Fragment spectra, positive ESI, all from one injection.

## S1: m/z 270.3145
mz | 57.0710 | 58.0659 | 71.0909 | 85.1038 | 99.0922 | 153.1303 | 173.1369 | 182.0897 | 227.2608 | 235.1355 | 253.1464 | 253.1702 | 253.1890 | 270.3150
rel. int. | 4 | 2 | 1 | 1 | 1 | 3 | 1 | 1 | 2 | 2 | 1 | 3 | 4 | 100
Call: Ion formula probably C18H40N+. Retention 3.1 min.

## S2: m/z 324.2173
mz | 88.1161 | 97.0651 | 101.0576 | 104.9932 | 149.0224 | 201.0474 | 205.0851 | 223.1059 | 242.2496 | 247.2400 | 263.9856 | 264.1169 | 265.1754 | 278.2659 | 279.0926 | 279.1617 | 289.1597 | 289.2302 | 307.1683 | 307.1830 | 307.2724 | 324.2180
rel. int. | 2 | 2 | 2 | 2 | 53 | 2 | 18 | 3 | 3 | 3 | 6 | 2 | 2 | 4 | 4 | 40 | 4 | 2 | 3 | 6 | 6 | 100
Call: The ion is C18H30NO4+. This scan alone may not settle the call. Retention 3.1 min.

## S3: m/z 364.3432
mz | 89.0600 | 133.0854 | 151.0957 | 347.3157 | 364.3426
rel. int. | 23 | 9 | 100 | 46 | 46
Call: Likely 2-[2-(2-tetradecoxyethoxy)ethoxy]ethanol, CCCCCCCCCCCCCCOCCOCCOCCO or a close isomer (C20H42O4, [M+NH4]+). Retention 2.7 min.
Peak formulas, by exact mass: 364.3426: C20H46NO4+ (precursor); 347.3157: C20H43O4+ (NH3 lost); 151.0957: C6H15O4+
Candidates for C20H42O4 [M+NH4]+, with the chance of each: 2-[2-(2-tetradecoxyethoxy)ethoxy]ethanol, CCCCCCCCCCCCCCOCCOCCOCCO: 0.72; not listed: 0.28

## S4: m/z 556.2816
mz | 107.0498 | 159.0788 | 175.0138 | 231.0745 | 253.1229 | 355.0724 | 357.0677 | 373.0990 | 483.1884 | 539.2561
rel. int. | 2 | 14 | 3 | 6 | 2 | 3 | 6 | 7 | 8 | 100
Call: Mass differences fit NH3 to 539.2561. Candidate ion formulas, none certain: C30H42N3O5S+ 0.17. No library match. Retention 3.0 min.

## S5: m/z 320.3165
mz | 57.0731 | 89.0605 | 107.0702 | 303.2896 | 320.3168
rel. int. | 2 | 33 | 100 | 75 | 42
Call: Tentatively 2-(2-tetradecoxyethoxy)ethanol, CCCCCCCCCCCCCCOCCOCCO or a related isomer (C18H38O3, [M+NH4]+). Retention 2.8 min.
Peak formulas, by exact mass: 320.3168: C18H42NO3+ (precursor); 303.2896: C18H39O3+ (NH3 lost); 107.0702: C4H11O3+
Candidates for C18H38O3 [M+NH4]+, with the chance of each: 2-(2-tetradecoxyethoxy)ethanol, CCCCCCCCCCCCCCOCCOCCO: 0.62; not listed: 0.38

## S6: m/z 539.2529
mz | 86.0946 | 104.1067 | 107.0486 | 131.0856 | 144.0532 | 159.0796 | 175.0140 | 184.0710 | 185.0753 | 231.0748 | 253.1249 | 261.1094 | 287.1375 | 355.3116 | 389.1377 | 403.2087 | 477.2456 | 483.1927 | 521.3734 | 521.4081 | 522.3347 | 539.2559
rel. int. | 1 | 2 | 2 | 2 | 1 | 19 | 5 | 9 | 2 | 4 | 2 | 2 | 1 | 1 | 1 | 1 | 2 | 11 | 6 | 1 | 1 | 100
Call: Low-mass fragments fit 131.0856 C10H11+, 104.1067 C5H14NO+. No formula scored well. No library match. Retention 3.0 min.

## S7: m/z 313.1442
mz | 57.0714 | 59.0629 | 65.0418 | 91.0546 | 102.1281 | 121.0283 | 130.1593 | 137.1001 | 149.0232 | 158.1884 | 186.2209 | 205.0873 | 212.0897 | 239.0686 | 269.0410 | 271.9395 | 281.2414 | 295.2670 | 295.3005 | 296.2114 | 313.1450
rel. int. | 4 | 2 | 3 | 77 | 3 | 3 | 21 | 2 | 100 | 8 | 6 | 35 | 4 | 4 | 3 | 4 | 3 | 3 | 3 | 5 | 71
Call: Likely Benzyl butyl phthalate, CCCCOC(=O)c1ccccc1C(=O)OCc1ccccc1 or a close isomer (C19H20O4, [M+H]+). This scan alone may not settle the call. Retention 3.0 min.
Peak formulas, by exact mass: 313.1450: C19H21O4+ (precursor); 149.0232: C8H5O3+; 91.0546: C7H7+
Candidates for C19H20O4 [M+H]+, with the chance of each: Benzyl butyl phthalate, CCCCOC(=O)c1ccccc1C(=O)OCc1ccccc1: 0.71; not listed: 0.29

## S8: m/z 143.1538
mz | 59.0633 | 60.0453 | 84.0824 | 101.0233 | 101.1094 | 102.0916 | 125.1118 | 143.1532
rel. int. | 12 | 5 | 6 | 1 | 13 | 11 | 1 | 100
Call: Ion formula probably C8H19N2+. This scan alone may not settle the call. Retention 3.1 min.

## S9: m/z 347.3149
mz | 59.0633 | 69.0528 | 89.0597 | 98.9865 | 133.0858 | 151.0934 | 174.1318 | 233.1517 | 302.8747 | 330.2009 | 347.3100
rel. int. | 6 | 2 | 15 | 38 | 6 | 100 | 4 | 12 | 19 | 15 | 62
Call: The ion is C20H43O4+. This scan alone may not settle the call. Retention 2.7 min.

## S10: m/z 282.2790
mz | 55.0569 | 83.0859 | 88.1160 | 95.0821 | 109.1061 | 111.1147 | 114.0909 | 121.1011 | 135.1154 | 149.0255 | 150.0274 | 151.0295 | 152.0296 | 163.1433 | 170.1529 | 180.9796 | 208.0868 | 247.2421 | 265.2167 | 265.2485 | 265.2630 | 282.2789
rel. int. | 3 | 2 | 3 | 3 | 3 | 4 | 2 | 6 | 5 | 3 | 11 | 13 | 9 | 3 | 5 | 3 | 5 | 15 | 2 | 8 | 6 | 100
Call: Ion formula probably C18H36NO+. Retention 2.7 min.

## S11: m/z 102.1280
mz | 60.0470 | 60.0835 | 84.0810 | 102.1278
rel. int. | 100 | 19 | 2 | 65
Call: Ion formula probably C6H16N+. Retention 2.9 min.

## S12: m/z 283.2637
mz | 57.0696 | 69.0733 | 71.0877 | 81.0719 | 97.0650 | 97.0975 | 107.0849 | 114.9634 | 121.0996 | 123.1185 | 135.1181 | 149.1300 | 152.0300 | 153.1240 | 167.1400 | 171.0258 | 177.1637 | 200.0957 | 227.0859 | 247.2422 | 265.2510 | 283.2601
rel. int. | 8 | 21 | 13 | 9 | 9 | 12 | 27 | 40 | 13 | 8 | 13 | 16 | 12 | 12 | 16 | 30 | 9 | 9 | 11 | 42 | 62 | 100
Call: Mass differences fit 2 H2O to 247.2422. Low-mass fragments fit 57.0696 C4H9+. No formula scored well. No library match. Retention 3.1 min.

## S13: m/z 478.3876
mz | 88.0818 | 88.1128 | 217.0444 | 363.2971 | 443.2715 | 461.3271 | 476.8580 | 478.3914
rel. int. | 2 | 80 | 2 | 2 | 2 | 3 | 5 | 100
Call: Ion formula probably C29H52NO4+. Retention 3.0 min.
Peak formulas, by exact mass: 478.3914: C29H52NO4+ (precursor); 88.1128: C5H14N+

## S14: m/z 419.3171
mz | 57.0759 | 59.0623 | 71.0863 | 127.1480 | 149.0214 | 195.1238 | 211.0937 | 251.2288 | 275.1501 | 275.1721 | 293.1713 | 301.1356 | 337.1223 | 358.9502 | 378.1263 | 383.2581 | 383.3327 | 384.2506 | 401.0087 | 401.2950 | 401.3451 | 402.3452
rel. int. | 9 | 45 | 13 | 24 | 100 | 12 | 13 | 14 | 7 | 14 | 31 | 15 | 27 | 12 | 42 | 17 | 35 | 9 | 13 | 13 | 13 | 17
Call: Ion formula probably C26H43O4+. Retention 3.1 min.

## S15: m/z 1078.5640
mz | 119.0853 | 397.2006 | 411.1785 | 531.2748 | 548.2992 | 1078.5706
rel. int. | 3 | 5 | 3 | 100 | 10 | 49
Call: Ion formula probably C66H80NO12+. Another ion of the same compound would help confirm this. Much of the strong signal is not assigned to this ion. Retention 2.7 min.

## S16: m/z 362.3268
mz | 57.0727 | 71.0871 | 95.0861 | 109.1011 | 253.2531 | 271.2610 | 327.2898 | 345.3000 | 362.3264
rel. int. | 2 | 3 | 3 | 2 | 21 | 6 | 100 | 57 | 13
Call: Probably MG 17:0, C20H40O4, as [M+NH4]+. Retention 3.2 min.
Peak formulas, by exact mass: 362.3264: C20H44NO4+ (precursor); 345.3000: C20H41O4+ (NH3 lost); 327.2898: C20H39O3+ (H2O + NH3 lost); 271.2610: C17H35O2+ (C3H9NO2 lost); 253.2531: C17H33O+

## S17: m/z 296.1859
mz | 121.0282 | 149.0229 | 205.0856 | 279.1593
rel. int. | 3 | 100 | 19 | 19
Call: Tentatively Dibutyl phthalate, CCCCOC(=O)c1ccccc1C(=O)OCCCC or a related isomer (C16H22O4, [M+NH4]+). Retention 2.9 min.
Peak formulas, by exact mass: 279.1593: C16H23O4+ (NH3 lost); 149.0229: C8H5O3+
Candidates for C16H22O4 [M+NH4]+, with the chance of each: Dibutyl phthalate, CCCCOC(=O)c1ccccc1C(=O)OCCCC: 0.53; Diisobutyl phthalate, CC(C)COC(=O)c1ccccc1C(=O)OCC(C)C: 0.03; not listed: 0.44

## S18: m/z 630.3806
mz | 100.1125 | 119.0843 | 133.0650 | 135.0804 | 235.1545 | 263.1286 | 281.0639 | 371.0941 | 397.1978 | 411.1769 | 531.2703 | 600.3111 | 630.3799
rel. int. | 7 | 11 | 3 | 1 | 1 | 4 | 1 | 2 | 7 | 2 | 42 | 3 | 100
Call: Low-mass fragments fit 100.1125 C6H14N+. Candidate ion formulas, none certain: C39H52NO6+ 0.19. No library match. Retention 2.7 min.

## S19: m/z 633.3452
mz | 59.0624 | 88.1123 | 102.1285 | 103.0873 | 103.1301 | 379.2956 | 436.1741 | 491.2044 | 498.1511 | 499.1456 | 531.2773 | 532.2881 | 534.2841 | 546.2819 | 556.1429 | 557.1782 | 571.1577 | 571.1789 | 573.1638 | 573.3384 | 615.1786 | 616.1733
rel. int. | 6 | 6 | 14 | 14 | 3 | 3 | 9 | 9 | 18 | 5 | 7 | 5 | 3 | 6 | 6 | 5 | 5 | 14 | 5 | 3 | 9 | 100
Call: Low-mass fragments fit 103.0873 C4H11N2O+, 102.1285 C6H16N+, 88.1123 C5H14N+. No formula scored well. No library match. Retention 3.0 min.

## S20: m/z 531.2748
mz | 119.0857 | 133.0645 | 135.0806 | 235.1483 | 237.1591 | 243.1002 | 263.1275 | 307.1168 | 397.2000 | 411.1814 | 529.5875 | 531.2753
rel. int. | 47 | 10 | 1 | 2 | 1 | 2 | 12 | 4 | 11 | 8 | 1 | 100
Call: Ion formula probably C33H39O6+. Another ion of the same compound would help confirm this. Retention 3.1 min.
Peak formulas, by exact mass: 531.2753: C33H39O6+ (precursor); 411.1814: C24H27O6+; 397.2000: C24H29O5+; 307.1168: C16H19O6+; 263.1275: C15H19O4+; 243.1002: C15H15O3+; 235.1483: C18H19+; 133.0645: C9H9O+; 119.0857: C9H11+

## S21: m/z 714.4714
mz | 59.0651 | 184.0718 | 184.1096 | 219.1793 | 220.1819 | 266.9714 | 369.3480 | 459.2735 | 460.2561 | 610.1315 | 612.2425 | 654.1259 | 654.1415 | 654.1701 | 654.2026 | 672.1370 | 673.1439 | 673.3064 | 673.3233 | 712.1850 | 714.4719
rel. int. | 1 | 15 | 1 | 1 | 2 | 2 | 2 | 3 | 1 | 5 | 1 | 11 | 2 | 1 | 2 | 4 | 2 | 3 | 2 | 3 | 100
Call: Probably PS 32:2, C38H70NO10P, as [M+H-H2O]+. Retention 3.0 min.

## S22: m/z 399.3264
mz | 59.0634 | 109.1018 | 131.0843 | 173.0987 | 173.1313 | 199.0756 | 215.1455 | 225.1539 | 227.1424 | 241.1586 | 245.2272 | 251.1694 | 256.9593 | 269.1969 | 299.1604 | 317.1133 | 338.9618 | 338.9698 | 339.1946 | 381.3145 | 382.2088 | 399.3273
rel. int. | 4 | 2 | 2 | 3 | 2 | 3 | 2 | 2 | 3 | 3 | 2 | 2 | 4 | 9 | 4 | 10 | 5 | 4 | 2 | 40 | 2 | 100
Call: The ion is C27H43O2+. Class: Steroids and steroid derivatives. Retention 3.1 min.
Peak formulas, by exact mass: 399.3273: C27H43O2+ (precursor); 381.3145: C27H41O+ (H2O lost); 245.2272: C18H29+; 241.1586: C17H21O+; 227.1424: C16H19O+; 173.1313: C13H17+; 131.0843: C10H11+; 109.1018: C8H13+
Candidates, with the chance of each: Calcitriol, C=C1C(=CC=C2CCCC3(C)C2CCC3C(C)CCCC(C)(C)O)CC(O)CC1O as [M+H-H2O]+: 0.27; CC(C)CCCC(C)C1CCC2C3C=CC4=CC(=O)CC(O)C4(C)C3CCC12C as [M+H]+: 0.16; CC(C)CCCC(C)C1CCC2C3=CC=C4CC(O)C5OC5C4(C)C3CCC21C as [M+H]+: 0.11; not listed: 0.46

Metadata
Species: Mus musculus
Sample metadata: strain: C57BL/6; treatment: high-fat diet plus streptozotocin; time: 24 weeks of age; material: plasma
Project: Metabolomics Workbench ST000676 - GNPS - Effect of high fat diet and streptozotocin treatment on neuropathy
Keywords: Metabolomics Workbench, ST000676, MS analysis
